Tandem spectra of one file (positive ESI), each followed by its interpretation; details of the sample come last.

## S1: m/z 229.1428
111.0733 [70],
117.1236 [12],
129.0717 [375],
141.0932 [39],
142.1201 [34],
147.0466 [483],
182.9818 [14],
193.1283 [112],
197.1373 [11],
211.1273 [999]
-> Ion formula probably C12H21O4+. A better scan would help confirm this. Much of the strong signal is not assigned to this ion. Elutes at 7.3 min.

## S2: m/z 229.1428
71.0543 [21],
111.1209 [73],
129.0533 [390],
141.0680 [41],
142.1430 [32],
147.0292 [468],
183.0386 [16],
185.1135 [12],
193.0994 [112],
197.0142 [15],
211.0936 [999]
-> Ion formula probably C12H21O4+. A better scan would help confirm this. Much of the strong signal is not assigned to this ion. Elutes at 7.3 min.

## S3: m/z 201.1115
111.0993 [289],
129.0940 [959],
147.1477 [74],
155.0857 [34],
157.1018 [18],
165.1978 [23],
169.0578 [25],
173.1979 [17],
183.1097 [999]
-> Ion formula probably C10H17O4+. A better scan would help confirm this. Much of the strong signal is not assigned to this ion. Elutes at 7.3 min.

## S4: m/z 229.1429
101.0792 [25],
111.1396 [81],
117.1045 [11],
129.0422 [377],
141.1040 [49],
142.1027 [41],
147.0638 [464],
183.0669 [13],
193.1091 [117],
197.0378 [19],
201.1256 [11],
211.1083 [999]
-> Ion formula probably C12H21O4+. A better scan would help confirm this. Much of the strong signal is not assigned to this ion. Elutes at 7.4 min.

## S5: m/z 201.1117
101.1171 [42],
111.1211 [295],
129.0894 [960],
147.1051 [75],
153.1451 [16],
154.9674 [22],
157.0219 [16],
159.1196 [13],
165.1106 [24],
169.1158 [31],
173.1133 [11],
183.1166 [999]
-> Ion formula probably C10H17O4+. A better scan would help confirm this. Much of the strong signal is not assigned to this ion. Elutes at 7.4 min.

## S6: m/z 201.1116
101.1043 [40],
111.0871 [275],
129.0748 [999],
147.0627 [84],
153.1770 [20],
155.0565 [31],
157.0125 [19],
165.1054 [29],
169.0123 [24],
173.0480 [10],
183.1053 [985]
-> Ion formula probably C10H17O4+. A better scan would help confirm this. Much of the strong signal is not assigned to this ion. Elutes at 7.4 min.

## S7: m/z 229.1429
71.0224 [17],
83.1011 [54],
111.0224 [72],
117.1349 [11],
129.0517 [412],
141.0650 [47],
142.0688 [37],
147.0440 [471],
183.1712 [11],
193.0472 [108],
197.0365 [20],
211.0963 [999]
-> Ion formula probably C12H21O4+. A better scan would help confirm this. Much of the strong signal is not assigned to this ion. Elutes at 7.4 min.

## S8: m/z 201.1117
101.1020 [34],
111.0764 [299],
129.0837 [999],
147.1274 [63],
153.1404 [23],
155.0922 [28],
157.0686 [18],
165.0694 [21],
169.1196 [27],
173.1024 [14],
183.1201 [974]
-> Ion formula probably C10H17O4+. A better scan would help confirm this. Much of the strong signal is not assigned to this ion. Elutes at 7.4 min.

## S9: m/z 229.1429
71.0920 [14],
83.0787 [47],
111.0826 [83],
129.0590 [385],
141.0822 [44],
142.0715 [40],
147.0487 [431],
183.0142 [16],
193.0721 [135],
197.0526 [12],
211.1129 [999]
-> Ion formula probably C12H21O4+. A better scan would help confirm this. Much of the strong signal is not assigned to this ion. Elutes at 7.4 min.

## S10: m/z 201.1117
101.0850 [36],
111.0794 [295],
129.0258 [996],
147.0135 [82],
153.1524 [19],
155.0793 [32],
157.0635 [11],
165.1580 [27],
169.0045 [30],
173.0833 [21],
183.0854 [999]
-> Ion formula probably C10H17O4+. A better scan would help confirm this. Much of the strong signal is not assigned to this ion. Elutes at 7.4 min.

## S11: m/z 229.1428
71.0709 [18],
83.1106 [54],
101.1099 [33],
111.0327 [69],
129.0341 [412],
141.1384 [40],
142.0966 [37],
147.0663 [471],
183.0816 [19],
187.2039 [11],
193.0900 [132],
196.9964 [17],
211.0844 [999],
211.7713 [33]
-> Composition C12H21O4+; not identified further. A better scan would help confirm this. Much of the strong signal is not assigned to this ion. Elutes at 7.4 min.

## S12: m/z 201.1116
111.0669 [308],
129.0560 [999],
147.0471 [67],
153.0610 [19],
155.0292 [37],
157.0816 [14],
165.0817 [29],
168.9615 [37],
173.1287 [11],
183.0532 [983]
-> Ion formula probably C10H17O4+. A better scan would help confirm this. Much of the strong signal is not assigned to this ion. Elutes at 7.4 min.

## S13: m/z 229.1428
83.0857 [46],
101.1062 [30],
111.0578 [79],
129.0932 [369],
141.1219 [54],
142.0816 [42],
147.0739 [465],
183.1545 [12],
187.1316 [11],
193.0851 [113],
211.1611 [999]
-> Ion formula probably C12H21O4+. A better scan would help confirm this. Much of the strong signal is not assigned to this ion. Elutes at 7.5 min.

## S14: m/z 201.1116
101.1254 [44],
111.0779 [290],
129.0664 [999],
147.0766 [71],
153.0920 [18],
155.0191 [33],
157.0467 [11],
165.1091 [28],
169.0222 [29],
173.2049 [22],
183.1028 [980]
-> Ion formula probably C10H17O4+. A better scan would help confirm this. Much of the strong signal is not assigned to this ion. Elutes at 7.5 min.

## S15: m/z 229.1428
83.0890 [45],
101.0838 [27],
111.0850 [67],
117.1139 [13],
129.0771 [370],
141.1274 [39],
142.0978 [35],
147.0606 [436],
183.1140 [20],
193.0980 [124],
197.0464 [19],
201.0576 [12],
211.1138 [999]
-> Composition C12H21O4+; not identified further. A better scan would help confirm this. Much of the strong signal is not assigned to this ion. Elutes at 7.5 min.

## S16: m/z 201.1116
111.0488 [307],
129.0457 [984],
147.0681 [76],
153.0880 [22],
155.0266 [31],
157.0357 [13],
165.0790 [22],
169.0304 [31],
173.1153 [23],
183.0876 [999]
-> Ion formula probably C10H17O4+. A better scan would help confirm this. Much of the strong signal is not assigned to this ion. Elutes at 7.5 min.

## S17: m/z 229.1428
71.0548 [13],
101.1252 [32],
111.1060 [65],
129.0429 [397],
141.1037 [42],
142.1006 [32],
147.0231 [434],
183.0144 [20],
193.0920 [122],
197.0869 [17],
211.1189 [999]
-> Ion formula probably C12H21O4+. A better scan would help confirm this. Much of the strong signal is not assigned to this ion. Elutes at 7.5 min.

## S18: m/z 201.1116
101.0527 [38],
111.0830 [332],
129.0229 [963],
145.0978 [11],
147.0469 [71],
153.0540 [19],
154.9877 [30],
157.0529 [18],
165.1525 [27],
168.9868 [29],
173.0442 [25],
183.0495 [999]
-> Ion formula probably C10H17O4+. A better scan would help confirm this. Much of the strong signal is not assigned to this ion. Elutes at 7.5 min.

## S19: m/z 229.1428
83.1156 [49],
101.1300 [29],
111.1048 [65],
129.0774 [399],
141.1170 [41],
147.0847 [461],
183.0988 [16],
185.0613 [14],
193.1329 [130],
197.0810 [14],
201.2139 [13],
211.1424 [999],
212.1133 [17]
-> Ion formula probably C12H21O4+. A better scan would help confirm this. Much of the strong signal is not assigned to this ion. Elutes at 7.5 min.

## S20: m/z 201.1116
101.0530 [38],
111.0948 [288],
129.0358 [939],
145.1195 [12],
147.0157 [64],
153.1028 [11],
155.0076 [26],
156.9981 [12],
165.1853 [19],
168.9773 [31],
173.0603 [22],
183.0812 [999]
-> Ion formula probably C10H17O4+. A better scan would help confirm this. Much of the strong signal is not assigned to this ion. Elutes at 7.5 min.

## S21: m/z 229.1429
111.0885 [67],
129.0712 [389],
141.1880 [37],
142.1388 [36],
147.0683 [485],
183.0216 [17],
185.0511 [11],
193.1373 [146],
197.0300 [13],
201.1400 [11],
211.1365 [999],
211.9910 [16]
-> Ion formula probably C12H21O4+. Much of the strong signal is not assigned to this ion. Elutes at 7.5 min.

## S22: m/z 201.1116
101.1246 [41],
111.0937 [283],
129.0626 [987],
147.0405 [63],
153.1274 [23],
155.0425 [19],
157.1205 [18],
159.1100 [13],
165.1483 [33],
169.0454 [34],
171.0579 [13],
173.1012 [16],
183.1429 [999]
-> Ion formula probably C10H17O4+. A better scan would help confirm this. Much of the strong signal is not assigned to this ion. Elutes at 7.5 min.

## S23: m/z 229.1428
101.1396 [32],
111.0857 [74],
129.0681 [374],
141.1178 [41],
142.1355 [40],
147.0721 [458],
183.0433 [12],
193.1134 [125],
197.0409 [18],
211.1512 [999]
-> Ion formula probably C12H21O4+. A better scan would help confirm this. Much of the strong signal is not assigned to this ion. Elutes at 7.6 min.

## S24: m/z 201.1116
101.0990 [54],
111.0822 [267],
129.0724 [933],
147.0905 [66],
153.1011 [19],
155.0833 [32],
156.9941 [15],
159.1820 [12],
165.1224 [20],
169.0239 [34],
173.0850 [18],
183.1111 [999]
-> Ion formula probably C10H17O4+. A better scan would help confirm this. Much of the strong signal is not assigned to this ion. Elutes at 7.6 min.

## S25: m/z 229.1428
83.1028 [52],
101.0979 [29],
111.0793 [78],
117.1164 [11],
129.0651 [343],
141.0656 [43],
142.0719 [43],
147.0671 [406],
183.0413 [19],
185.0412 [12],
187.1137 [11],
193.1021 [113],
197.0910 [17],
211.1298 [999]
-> Ion formula probably C12H21O4+. A better scan would help confirm this. Elutes at 7.6 min.

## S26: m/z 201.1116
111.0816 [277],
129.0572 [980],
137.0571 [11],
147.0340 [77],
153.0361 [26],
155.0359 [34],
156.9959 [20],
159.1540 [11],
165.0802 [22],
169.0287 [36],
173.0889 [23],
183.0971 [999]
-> Ion formula probably C10H17O4+. A better scan would help confirm this. Elutes at 7.6 min.

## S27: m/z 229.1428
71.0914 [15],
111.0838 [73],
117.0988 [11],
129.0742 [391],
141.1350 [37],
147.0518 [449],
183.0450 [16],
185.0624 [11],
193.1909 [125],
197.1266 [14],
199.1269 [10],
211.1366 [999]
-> Ion formula probably C12H21O4+. A better scan would help confirm this. Much of the strong signal is not assigned to this ion. Elutes at 7.6 min.

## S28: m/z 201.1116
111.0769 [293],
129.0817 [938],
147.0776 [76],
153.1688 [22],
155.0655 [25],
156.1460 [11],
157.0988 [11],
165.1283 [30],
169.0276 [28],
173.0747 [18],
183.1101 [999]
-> Ion formula probably C10H17O4+. A better scan would help confirm this. Much of the strong signal is not assigned to this ion. Elutes at 7.6 min.

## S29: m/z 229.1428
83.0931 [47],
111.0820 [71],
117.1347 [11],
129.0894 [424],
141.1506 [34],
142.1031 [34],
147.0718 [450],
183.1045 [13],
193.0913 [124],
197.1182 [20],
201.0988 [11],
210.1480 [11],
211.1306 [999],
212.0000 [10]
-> Ion formula probably C12H21O4+. A better scan would help confirm this. Elutes at 7.6 min.

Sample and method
Organism: Homo sapiens
MS platform: LTQ Orbitrap Velos (Thermo Scientific)
Sample: material: maternal plasma
Study: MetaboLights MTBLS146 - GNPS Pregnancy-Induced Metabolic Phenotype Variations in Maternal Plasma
